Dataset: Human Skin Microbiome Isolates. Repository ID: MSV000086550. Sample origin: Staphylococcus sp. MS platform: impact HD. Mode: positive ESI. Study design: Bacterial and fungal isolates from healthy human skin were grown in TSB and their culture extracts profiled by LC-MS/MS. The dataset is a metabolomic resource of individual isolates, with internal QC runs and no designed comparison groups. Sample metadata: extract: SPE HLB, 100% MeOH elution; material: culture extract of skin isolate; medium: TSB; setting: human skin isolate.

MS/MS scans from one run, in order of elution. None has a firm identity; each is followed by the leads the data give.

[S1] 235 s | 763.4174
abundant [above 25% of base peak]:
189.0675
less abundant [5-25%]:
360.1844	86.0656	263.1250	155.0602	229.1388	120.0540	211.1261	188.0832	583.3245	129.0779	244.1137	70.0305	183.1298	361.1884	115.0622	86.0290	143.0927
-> Small ions: 143.0927 C5H11N4O+.

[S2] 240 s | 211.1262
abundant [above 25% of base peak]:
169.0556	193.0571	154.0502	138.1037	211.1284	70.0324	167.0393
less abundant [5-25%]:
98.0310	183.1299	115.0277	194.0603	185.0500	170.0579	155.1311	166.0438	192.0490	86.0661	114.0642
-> Neutral losses: CO to 183.1299.

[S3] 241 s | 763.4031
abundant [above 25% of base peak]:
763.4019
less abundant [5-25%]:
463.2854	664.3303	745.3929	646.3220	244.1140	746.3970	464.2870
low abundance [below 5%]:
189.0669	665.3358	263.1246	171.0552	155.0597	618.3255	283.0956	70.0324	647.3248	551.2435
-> Neutral losses: H2O to 745.3929.

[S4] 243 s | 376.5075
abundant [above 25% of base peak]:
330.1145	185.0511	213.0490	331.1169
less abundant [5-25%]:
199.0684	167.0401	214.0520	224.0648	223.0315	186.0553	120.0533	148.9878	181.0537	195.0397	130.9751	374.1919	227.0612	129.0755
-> Reads as inorganic or metal-containing ion. A better scan would help confirm this. (p = 0.78)

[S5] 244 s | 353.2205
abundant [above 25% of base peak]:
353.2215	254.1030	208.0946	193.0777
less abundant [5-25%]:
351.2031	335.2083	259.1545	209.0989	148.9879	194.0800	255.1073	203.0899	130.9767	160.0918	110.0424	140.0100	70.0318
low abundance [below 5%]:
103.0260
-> Neutral losses: H2O to 335.2083.

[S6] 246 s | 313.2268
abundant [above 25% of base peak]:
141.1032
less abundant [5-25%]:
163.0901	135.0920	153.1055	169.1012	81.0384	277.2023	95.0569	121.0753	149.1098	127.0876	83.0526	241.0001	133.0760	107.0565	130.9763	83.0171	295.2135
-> Small ions: 169.1012 C13H13+, 135.0920 C8H11N2+, 133.0760 C8H9N2+.

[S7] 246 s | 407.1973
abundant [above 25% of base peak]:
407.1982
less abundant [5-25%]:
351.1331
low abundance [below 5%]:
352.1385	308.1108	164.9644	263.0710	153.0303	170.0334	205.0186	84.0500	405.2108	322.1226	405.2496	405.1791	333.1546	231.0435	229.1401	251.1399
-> Neutral losses: C4H8 to 351.1331. Ranked ion formulas (unconfirmed): C24H27N2O4+ (score 0.39, explains 37%).

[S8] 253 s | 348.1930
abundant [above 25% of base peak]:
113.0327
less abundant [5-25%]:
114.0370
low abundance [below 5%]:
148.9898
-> Best ion formula, uncertain: C18H26N3O4+. Another ion of the same compound would help confirm this. Much of the strong signal is not assigned to this ion.

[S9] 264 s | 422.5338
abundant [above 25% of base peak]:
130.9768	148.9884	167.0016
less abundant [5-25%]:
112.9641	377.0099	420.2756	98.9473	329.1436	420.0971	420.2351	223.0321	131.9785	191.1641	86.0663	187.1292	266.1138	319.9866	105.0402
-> Reads as inorganic or metal-containing ion. (p = 0.80)

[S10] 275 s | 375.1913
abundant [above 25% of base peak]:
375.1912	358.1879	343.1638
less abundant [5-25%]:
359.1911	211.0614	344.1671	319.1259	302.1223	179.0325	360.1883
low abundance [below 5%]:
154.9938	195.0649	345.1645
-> Best ion formula, uncertain: C20H27N2O5+. Another ion of the same compound would help confirm this.

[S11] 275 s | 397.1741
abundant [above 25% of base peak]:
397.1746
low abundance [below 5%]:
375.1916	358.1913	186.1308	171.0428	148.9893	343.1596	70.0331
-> Best ion formula, uncertain: C20H26N2NaO5+. A better scan would help confirm this.

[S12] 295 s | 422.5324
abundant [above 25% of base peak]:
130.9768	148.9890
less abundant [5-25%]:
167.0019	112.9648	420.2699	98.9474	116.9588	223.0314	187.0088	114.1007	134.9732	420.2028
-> Reads as inorganic or metal-containing ion. (p = 0.80)

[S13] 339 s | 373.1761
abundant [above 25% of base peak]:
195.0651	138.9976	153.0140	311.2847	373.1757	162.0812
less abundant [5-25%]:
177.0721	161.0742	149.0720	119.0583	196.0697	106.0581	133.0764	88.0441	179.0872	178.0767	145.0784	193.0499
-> Best ion formula, uncertain: C20H25N2O5+. Another ion of the same compound would help confirm this. Much of the strong signal is not assigned to this ion.

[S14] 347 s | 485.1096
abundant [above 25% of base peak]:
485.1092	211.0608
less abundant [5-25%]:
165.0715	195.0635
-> Reads as siloxane background ion. A better scan would help confirm this. (p = 0.93)

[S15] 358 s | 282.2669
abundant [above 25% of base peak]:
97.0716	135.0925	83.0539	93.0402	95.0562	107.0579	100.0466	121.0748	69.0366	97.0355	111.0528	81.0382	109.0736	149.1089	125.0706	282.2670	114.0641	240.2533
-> No confident match or formula.
